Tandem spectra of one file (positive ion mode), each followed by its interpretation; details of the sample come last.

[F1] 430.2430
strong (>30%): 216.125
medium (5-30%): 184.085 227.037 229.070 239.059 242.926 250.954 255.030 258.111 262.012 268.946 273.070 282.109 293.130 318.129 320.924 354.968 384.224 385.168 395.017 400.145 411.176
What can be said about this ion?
Tentative composition C21H36NO8+. A better scan would help confirm this. tR 195 s.

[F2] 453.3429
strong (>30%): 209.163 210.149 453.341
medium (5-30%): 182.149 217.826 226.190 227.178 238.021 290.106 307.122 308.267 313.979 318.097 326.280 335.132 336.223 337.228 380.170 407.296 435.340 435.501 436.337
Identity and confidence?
Composition C24H45N4O4+; not identified further. A better scan would help confirm this. tR 198 s.

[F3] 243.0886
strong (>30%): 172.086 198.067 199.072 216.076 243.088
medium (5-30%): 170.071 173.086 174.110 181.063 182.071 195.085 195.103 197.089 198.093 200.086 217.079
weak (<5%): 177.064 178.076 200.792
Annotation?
Composition C12H11N4O2+; not identified further. A better scan would help confirm this. tR 208 s.

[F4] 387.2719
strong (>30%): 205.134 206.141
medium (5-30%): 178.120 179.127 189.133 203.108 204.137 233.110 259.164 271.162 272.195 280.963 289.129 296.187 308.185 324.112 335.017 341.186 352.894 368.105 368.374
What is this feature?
Composition C20H36N4NaO2+; not identified further. A better scan would help confirm this. Estimated probability 0.95. tR 217 s.

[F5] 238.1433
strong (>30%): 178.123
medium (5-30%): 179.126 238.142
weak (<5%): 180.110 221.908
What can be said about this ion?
Likely formula C13H19NO3 ([M+H]+, ion C13H20NO3+). Estimated probability 0.78. tR 295 s.

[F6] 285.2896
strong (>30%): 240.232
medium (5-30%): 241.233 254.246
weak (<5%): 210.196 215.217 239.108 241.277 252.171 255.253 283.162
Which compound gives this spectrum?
Tentatively N-[3-(Dimethylamino)propyl]dodecanamide, CCCCCCCCCCCC(=O)NCCCN(C)C or a related isomer (C17H36N2O, [M+H]+). Estimated probability 0.57. tR 326 s.
Possible structures for C17H36N2O [M+H]+ (probability): N-[3-(Dimethylamino)propyl]dodecanamide, CCCCCCCCCCCC(=O)NCCCN(C)C: 49% | N-[2-(dimethylamino)ethyl]tridecanamide, CCCCCCCCCCCCC(=O)NCCN(C)C: 8% | other: 43%

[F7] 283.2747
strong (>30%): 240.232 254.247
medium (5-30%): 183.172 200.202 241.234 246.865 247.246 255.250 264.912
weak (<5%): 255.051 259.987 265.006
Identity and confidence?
Tentative composition C17H35N2O+. A better scan would help confirm this. Estimated probability 0.88. tR 332 s.

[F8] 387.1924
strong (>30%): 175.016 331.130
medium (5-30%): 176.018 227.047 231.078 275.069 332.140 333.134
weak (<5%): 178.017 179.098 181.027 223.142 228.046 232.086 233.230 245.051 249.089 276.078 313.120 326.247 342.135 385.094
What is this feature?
Tentative composition C19H32O6P+. Estimated probability 0.66. tR 344 s.
Possible structures for C19H31O6P [M+H]+ (probability): CC(C)(C)c1ccc(OP2(=O)OCC(CO)(CO)CO2)c(C(C)(C)C)c1 (in silico): 18% | other: 82%

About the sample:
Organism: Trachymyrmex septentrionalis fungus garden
Acquired on: maXis
Method: C18 reversed phase, ESI, maXis Q-TOF
Extract: dichloromethane/methanol
Material: fungus garden
Project: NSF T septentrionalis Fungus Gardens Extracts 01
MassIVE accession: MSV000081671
